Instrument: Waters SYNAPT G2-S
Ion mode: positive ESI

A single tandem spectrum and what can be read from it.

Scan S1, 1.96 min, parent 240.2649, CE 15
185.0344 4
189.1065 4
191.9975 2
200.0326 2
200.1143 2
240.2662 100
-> Composition C16H34N+; not identified further. May be an in-source fragment.
